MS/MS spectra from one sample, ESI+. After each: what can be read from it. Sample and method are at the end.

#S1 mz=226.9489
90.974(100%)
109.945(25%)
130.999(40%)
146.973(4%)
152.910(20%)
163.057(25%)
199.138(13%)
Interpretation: Probably not a sample metabolite as such: salt cluster ion, C3HO4F3Na3+. This scan alone may not settle the call. Estimated probability 0.95. tR 0.3 min.

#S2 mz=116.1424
55.938(9%)
58.066(92%) "C3H8N+"
59.072(41%)
60.072(6%)
73.086(4%)
74.096(100%) "C4H12N+"
75.100(11%)
88.906(19%)
90.900(7%)
91.054(17%)
102.972(6%)
116.146(25%)
Interpretation: Likely formula C7H17N ([M+H]+, ion C7H18N+). Class: Organonitrogen compounds. Estimated probability 0.86. tR 0.4 min.

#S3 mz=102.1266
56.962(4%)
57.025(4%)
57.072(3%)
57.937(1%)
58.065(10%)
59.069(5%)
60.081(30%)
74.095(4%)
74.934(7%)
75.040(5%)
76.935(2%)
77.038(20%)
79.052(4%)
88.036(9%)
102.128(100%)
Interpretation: Ion formula C6H16N+; adduct and structure open. This scan alone may not settle the call. tR 0.4 min.

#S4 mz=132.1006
58.066(11%) "C3H8N+"
59.072(2%)
60.080(6%) "C3H10N+"
73.027(6%) "C3H5O2+"
79.940(3%)
88.055(1%)
105.035(2%)
105.069(1%)
107.047(4%)
119.031(1%)
132.102(100%) "C6H14NO2+ precursor"
Interpretation: Likely formula C6H13NO2 ([M+H]+, ion C6H14NO2+). Estimated probability 0.86. tR 0.5 min.
Possible structures for C6H13NO2 [M+H]+ (probability): Beta-alanine betaine, C[N+](C)(C)CCC(=O)[O-] 54% | none of these 46%

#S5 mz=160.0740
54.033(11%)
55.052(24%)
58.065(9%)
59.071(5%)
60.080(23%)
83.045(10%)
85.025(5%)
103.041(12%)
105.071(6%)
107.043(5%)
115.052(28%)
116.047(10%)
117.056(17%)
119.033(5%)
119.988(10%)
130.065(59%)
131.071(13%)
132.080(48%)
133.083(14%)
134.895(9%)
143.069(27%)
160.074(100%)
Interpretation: Ion formula C10H10NO+; adduct and structure open. This scan alone may not settle the call. tR 0.6 min.

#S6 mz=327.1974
73.025(18%)
89.060(63%) "C4H9O2+ (piece *CCOCCO)"
90.061(4%)
124.092(5%)
131.070(16%) "C6H11O3+"
133.086(100%) "C6H13O3+ (piece *CCOCCOCCO)"
134.086(4%)
135.097(9%)
140.069(5%)
177.109(60%)
178.120(10%)
195.127(22%)
219.115(5%)
239.118(9%)
239.145(7%)
240.159(7%)
246.001(7%)
270.941(7%)
281.987(7%)
283.167(6%)
314.186(7%)
327.201(82%) "C14H31O8+ precursor"
Interpretation: Likely heptaethylene glycol, OCCOCCOCCOCCOCCOCCOCCO (C14H30O8, [M+H]+). Class: Organooxygen compounds. This scan alone may not settle the call. Estimated probability 0.86. tR 0.9 min.
Possible structures for C14H30O8 [M+H]+ (probability): heptaethylene glycol, OCCOCCOCCOCCOCCOCCOCCO 86% | none of these 14%

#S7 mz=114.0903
55.029(6%)
55.054(5%) "C4H7+"
57.934(14%)
58.064(8%) "C3H8N+"
59.075(11%)
59.930(1%)
68.049(6%) "C4H6N+"
69.070(3%) "C5H9+"
70.065(12%) "C4H8N+"
70.092(2%)
71.083(7%)
72.042(2%)
79.052(4%)
85.938(1%)
86.095(6%) "C5H12N+"
89.036(4%)
96.079(14%) "C6H10N+"
97.063(8%) "C6H9O+"
114.091(100%) "C6H12NO+ precursor"
Interpretation: Likely formula C6H11NO ([M+H]+, ion C6H12NO+). Estimated probability 0.85. tR 1.0 min.

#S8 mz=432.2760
80.056(4%)
89.060(100%) "C4H9O2+ (piece *CCOCCO)"
90.066(8%)
91.076(4%)
131.072(3%)
133.086(82%) "C6H13O3+ (piece *CCOCCOCCO)"
134.090(11%)
175.095(4%)
177.112(20%) "C8H17O4+ (piece *CCOCCOCCOCCO)"
178.114(4%)
221.136(3%)
309.203(2%)
354.227(2%)
371.226(3%)
415.252(9%) "C18H39O10+"
416.249(4%)
Interpretation: Likely Nonaethylene glycol, OCCOCCOCCOCCOCCOCCOCCOCCOCCO (C18H38O10, [M+NH4]+). Class: Organooxygen compounds. Estimated probability 0.86. tR 1.0 min.
Possible structures for C18H38O10 [M+NH4]+ (probability): Nonaethylene glycol, OCCOCCOCCOCCOCCOCCOCCOCCOCCO 86% | none of these 14%

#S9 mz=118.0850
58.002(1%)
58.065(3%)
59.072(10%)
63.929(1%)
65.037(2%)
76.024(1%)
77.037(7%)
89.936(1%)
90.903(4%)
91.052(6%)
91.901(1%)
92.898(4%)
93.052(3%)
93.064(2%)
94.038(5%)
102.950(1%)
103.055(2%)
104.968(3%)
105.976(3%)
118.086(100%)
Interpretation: Ion formula C5H12NO2+; adduct and structure open. This scan alone may not settle the call. tR 1.1 min.

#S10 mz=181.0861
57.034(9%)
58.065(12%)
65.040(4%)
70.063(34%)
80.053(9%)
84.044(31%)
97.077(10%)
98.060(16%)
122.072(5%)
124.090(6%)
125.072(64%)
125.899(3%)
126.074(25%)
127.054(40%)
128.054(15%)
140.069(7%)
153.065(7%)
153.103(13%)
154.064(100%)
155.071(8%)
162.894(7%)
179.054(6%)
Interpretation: Precursor loses 3 H2O to 127.054. Low-mass fragments fit 125.072 C6H9N2O+, 58.065 C3H8N+, 57.034 C3H5O+. tR 1.1 min.

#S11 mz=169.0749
75.027(2%)
89.040(6%)
114.045(4%)
115.054(100%) "C9H7+"
116.056(15%)
117.054(2%)
140.047(9%)
141.058(10%)
143.066(2%)
169.073(11%)
Interpretation: Tentatively Norharman, c1ccc2c(c1)[nH]c1cnccc12 (C11H8N2, [M+H]+). Class: Indoles and derivatives. Estimated probability 0.59. tR 1.1 min.
Possible structures for C11H8N2 [M+H]+ (probability): Norharman, c1ccc2c(c1)[nH]c1cnccc12 59% | 5-Carboline, c1ccc2c(c1)[nH]c1ccncc12 5% | none of these 36%

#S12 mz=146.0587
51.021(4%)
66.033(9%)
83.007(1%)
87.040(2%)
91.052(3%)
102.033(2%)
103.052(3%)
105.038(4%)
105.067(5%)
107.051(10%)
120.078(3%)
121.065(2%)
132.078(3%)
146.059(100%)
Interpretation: Tentative composition C9H8NO+. This scan alone may not settle the call. tR 1.1 min.

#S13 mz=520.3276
89.058(81%) "C4H9O2+ (piece *CCOCCO)"
90.064(10%)
117.092(25%)
133.085(100%) "C6H13O3+ (piece *CCOCCOCCO)"
134.086(36%)
135.102(14%) "C6H15O3+ (piece *CCOCCOCCO)"
140.063(14%)
177.110(78%) "C8H17O4+ (piece *CCOCCOCCOCCO)"
178.119(24%)
179.121(11%)
211.067(10%)
219.114(22%) "C17H15+"
236.043(16%)
265.168(12%)
284.193(16%)
309.178(10%)
315.943(20%)
459.279(4%) "C20H43O11+ (piece *OCCOCCOCCOCCOCCOCCOCCOCCOCCOCCO)"
460.188(24%)
503.312(50%)
504.300(19%) "C21H46NO12+"
505.300(16%)
Interpretation: Likely undecaethylene glycol, OCCOCCOCCOCCOCCOCCOCCOCCOCCOCCOCCO (C22H46O12, [M+NH4]+). Class: Organooxygen compounds. Estimated probability 0.90. tR 1.1 min.
Possible structures for C22H46O12 [M+NH4]+ (probability): undecaethylene glycol, OCCOCCOCCOCCOCCOCCOCCOCCOCCOCCOCCO 90% | none of these 10%

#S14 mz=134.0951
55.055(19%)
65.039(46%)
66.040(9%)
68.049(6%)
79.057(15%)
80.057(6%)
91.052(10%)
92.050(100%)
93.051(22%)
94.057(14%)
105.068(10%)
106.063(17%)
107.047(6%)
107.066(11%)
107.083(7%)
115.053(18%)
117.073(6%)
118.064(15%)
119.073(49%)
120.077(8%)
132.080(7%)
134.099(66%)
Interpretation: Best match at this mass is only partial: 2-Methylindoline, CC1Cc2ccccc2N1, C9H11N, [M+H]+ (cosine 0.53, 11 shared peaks). Candidate ion formulas, none certain: C9H12N+, score 0.71. The first would be C9H11N as [M+H]+. If C9H12N+: assigned ions: 118.064 C8H8N+, 105.068 C8H9+, 92.050 C6H6N+, 68.049 C4H6N+, 65.039 C5H5+, 55.055 C4H7+. Precursor loses C2H4 to 106.063. tR 1.2 min.

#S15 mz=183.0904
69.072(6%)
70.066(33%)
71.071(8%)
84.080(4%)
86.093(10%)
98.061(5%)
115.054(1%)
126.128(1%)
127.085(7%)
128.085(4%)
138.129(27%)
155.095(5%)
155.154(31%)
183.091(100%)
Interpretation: Ion formula C12H11N2+; adduct and structure open. This scan alone may not settle the call. tR 1.2 min.

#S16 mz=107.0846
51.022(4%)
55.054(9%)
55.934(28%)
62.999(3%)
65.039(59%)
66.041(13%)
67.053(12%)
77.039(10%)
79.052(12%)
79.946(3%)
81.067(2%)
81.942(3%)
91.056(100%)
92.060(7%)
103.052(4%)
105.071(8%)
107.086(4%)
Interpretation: Ion formula C8H11+; adduct and structure open. This scan alone may not settle the call. Much of the strong signal is not assigned to this ion. tR 1.3 min.

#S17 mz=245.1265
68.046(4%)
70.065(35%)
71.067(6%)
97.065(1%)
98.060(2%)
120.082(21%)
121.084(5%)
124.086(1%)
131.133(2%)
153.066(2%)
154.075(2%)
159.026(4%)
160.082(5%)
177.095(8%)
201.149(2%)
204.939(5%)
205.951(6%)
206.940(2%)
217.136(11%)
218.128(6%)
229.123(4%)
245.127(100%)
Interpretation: Tentatively cyclo(L-Phe-D-Pro), O=C1NC(Cc2ccccc2)C(=O)N2CCCC12 or a related isomer (C14H16N2O2, [M+H]+). tR 1.3 min.

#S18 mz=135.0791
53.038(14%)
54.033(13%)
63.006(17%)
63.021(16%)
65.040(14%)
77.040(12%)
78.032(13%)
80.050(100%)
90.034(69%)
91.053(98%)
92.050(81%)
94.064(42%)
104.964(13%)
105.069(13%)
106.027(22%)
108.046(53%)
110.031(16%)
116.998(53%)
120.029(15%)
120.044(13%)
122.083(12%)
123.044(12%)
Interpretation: Ion formula C9H11O+; adduct and structure open. This scan alone may not settle the call. Much of the strong signal is not assigned to this ion. tR 1.3 min.

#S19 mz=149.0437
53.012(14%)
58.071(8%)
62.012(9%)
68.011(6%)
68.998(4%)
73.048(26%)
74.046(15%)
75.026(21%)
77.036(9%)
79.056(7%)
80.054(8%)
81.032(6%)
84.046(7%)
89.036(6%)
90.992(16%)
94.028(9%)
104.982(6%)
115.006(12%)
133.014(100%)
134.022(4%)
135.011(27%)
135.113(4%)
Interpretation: Candidate ion formulas, none certain: C6H5N4O+, score 0.25. Low-mass fragments fit 68.011 C3H2NO+, 53.012 C2HN2+. tR 1.3 min.

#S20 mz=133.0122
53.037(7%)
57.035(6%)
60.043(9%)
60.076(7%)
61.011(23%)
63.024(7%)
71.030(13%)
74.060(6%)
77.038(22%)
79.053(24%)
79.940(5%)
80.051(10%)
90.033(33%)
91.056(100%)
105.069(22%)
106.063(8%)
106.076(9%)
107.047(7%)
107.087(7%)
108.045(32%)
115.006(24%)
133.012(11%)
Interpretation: Tentative composition C4H5O5+. This scan alone may not settle the call. Much of the strong signal is not assigned to this ion. tR 1.3 min.

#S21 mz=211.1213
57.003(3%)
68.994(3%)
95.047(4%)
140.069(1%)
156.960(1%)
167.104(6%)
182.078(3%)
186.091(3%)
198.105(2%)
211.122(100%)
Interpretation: Ion formula C14H15N2+; adduct and structure open. This scan alone may not settle the call. tR 1.3 min.

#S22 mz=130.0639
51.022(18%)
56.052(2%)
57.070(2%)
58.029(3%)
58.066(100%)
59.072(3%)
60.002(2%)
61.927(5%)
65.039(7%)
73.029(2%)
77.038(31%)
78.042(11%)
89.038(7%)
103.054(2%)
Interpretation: Ion formula C9H8N+; adduct and structure open. This scan alone may not settle the call. tR 1.4 min.

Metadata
Sample origin: Antarctic bacteria
Acquired on: Agilent QTOF
Treatment: sodium nitroprusside (SNP)
Dataset: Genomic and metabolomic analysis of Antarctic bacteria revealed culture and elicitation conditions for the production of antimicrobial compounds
Tags: Metabolome, Antarctic, Bacteria
